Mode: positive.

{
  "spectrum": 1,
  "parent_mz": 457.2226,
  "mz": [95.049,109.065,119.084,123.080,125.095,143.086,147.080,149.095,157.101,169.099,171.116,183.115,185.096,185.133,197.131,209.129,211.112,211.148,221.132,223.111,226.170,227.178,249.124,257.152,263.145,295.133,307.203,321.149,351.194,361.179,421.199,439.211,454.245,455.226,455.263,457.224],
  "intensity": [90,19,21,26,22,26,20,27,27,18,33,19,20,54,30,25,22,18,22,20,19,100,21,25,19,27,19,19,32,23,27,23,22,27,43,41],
  "ion": ["C6H7O+","C7H9O+","C9H11+","C8H11O+","C8H13O+","","C10H11O+","C10H13O+","C12H13+","","C13H15+","","C13H13O+","C14H17+","C15H17+","","C15H15O+","C16H19+","C17H17+","C16H15O+","","C17H23+","","C17H21O2+","","C19H19O3+ (C7H14O4 lost)","","","C23H27O3+ (C3H6O4 lost)","C24H25O3+ (C2H8O4 lost)","C26H29O5+ (2 H2O lost)","C26H31O6+ (H2O lost)","","","","C26H33O7+ precursor"]
}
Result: Ion formula probably C26H33O7+. A better scan would help confirm this. Elutes at 4.9 min.

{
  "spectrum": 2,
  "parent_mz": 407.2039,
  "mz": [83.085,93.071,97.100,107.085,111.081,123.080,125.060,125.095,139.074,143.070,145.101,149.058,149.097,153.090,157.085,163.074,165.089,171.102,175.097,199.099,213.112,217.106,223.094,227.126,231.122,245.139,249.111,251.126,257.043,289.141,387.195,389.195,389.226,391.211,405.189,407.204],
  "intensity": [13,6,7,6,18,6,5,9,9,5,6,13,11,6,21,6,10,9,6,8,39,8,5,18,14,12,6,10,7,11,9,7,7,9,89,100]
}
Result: By mass alone: 157.085 C8H13O3+, 145.101 C11H13+, 143.070 C7H11O3+, 123.080 C8H11O+, 111.081 C7H11O+, 107.085 C8H11+, 97.100 C7H13+, 83.085 C6H11+. Elutes at 4.9 min.

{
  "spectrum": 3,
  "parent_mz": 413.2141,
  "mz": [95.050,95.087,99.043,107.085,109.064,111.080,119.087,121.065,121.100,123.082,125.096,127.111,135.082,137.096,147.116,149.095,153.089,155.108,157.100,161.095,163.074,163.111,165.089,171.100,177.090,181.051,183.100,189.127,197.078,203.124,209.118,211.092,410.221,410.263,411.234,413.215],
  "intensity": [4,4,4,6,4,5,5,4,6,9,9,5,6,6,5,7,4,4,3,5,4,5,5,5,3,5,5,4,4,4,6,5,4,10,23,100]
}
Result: By mass alone: 157.100 C12H13+, 137.096 C9H13O+, 125.096 C8H13O+, 121.100 C9H13+, 111.080 C7H11O+, 107.085 C8H11+. Elutes at 5.0 min.

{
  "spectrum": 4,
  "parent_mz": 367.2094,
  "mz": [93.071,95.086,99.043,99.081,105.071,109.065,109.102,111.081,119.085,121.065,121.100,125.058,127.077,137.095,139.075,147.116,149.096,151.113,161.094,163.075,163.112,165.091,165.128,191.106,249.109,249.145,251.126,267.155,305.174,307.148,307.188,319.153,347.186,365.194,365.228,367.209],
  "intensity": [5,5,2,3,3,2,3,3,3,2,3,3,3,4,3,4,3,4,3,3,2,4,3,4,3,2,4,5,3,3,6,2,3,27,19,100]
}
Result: Ion formula probably C18H32NaO6+. A better scan would help confirm this. Elutes at 5.0 min.

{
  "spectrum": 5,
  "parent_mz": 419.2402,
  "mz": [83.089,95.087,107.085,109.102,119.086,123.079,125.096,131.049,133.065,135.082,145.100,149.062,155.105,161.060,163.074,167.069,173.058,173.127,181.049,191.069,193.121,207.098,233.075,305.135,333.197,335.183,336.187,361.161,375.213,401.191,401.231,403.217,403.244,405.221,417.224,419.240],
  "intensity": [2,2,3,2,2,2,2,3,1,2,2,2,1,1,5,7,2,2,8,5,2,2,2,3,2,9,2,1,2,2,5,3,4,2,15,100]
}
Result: By mass alone: 125.096 C8H13O+, 119.086 C9H11+, 107.085 C8H11+. Elutes at 5.0 min.

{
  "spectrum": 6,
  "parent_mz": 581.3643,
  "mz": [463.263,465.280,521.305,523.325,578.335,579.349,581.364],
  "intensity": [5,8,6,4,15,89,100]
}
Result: Formula candidates: C30H54NaO9+, score 0.14. Elutes at 5.0 min.

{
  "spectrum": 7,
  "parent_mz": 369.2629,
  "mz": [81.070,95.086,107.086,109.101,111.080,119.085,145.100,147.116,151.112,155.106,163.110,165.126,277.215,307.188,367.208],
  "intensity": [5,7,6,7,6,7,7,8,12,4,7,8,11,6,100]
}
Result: Likely formula C21H36O5 ([M+H]+, ion C21H37O5+). Some main peaks are unassigned, so the spectrum may be mixed. Elutes at 5.1 min.

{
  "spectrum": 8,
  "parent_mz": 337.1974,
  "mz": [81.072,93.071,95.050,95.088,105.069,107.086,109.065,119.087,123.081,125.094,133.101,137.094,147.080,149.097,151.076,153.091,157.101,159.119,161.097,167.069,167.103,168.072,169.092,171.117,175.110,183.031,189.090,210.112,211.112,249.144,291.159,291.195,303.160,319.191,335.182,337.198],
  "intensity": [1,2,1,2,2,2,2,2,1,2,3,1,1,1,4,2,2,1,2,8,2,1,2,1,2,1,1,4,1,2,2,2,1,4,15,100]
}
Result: Ion formula probably C17H30NaO5+. A better scan would help confirm this. Elutes at 5.1 min.

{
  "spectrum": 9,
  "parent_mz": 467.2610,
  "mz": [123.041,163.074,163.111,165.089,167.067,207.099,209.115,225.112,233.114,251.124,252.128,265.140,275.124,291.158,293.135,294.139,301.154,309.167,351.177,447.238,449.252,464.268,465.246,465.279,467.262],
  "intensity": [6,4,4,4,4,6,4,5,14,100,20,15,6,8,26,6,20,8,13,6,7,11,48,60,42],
  "ion": ["C5H8NaO2+","C10H11O2+","C11H15O+","","C7H12NaO3+","C10H16NaO3+","C10H18NaO3+","C12H17O4+","C12H18NaO3+","C12H20NaO4+","","C13H22NaO4+","C14H20NaO4+ (C9H20O4 lost)","","C14H22NaO5+ (C9H18O3 lost)","","","C15H26NaO5+ (C8H14O3 lost)","C17H28NaO6+ (C6H12O2 lost)","","","","","","C23H40NaO8+ precursor"]
}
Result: Likely formula C23H40O8 ([M+Na]+, ion C23H40NaO8+). Elutes at 5.1 min.

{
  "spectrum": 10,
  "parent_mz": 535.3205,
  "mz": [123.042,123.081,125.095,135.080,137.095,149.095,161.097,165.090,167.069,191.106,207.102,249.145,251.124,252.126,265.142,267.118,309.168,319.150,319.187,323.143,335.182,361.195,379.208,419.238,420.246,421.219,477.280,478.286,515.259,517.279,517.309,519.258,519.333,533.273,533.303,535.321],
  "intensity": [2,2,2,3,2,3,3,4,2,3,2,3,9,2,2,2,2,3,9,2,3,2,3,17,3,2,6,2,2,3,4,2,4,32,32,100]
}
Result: Neutral losses: H2O to 517.309. By mass alone: 123.081 C8H11O+. Elutes at 5.1 min.

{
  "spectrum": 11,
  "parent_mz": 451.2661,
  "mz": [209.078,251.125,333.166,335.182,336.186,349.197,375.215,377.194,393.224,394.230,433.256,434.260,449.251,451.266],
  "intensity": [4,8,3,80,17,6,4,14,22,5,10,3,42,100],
  "ion": ["C9H14NaO4+","C12H20NaO4+","C17H26NaO5+ (C6H14O2 lost)","C17H28NaO5+ (C6H12O2 lost)","","C18H30NaO5+ (C5H10O2 lost)","","C19H30NaO6+ (C4H10O lost)","C20H34NaO6+ (C3H6O lost)","","C23H38NaO6+ (H2O lost)","","","C23H40NaO7+ precursor"]
}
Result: Ion formula probably C23H40NaO7+. Elutes at 5.1 min.

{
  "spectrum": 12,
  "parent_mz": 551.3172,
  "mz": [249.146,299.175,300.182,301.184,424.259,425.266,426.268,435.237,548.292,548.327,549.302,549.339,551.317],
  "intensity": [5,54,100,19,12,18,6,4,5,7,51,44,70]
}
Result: Unassigned. Elutes at 5.1 min.

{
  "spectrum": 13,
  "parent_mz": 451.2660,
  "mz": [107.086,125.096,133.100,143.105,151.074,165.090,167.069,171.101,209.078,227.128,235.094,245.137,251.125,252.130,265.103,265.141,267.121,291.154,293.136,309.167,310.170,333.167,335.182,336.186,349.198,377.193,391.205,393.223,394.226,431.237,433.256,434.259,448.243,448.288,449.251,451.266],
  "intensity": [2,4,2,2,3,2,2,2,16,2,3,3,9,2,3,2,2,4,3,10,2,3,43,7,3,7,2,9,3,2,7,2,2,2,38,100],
  "ion": ["C8H11+","C8H13O+","C10H13+","","C9H11O2+","C10H13O2+","","C9H15O3+","C9H14NaO4+","C12H19O4+","C11H16NaO4+","C12H21O5+","C12H20NaO4+","","C12H18NaO5+ (C11H22O2 lost)","C13H22NaO4+ (C10H18O3 lost)","C14H19O5+ (C9H21NaO2 lost)","","C14H22NaO5+ (C9H18O2 lost)","C15H26NaO5+ (C8H14O2 lost)","","C17H26NaO5+ (C6H14O2 lost)","C17H28NaO5+ (C6H12O2 lost)","","C18H30NaO5+ (C5H10O2 lost)","C19H30NaO6+ (C4H10O lost)","","C20H34NaO6+ (C3H6O lost)","","","C23H38NaO6+ (H2O lost)","","","","","C23H40NaO7+ precursor"]
}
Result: Ion formula probably C23H40NaO7+. Elutes at 5.2 min.

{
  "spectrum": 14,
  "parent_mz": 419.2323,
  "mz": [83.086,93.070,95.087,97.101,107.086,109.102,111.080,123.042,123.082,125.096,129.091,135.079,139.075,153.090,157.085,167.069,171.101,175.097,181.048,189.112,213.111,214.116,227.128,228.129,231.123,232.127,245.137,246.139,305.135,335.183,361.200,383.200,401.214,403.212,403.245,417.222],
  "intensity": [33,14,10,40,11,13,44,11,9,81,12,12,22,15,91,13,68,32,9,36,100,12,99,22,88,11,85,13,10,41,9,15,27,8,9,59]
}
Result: By mass alone: 139.075 C8H11O2+, 129.091 C7H13O2+, 125.096 C8H13O+, 111.080 C7H11O+, 107.086 C8H11+, 97.101 C7H13+, 93.070 C7H9+. Elutes at 5.2 min.

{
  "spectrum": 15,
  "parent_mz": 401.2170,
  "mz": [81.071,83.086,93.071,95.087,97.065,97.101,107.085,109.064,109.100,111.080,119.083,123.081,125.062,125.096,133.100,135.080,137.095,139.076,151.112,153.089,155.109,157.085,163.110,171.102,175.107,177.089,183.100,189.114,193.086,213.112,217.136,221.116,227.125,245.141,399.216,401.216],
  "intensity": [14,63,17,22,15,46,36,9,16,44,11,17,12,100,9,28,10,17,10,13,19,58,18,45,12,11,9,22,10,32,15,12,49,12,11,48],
  "ion": ["","C6H11+","C7H9+","","C6H9O+","C7H13+","C8H11+","C7H9O+","","C7H11O+","","","","C8H13O+","C10H13+","C9H11O+","","","C10H15O+","","","C8H13O3+","","C9H15O3+","","","C10H15O3+","","","C11H17O4+ (C9H16O4 lost)","","C13H17O3+ (C7H16O5 lost)","","","","C20H33O8+ precursor"]
}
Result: Ion formula probably C20H33O8+. A better scan would help confirm this. Elutes at 5.2 min.

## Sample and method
Organism or sample type: Homo sapiens
Instrument: maXis
Study design: Human fecal samples analysed by untargeted LC-MS metabolomics.
Preparation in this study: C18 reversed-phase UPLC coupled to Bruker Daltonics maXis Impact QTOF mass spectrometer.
Material: feces
Method: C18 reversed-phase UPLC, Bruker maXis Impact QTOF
Title: ONR - Human- QTOF
Keywords: human, fecal
Repository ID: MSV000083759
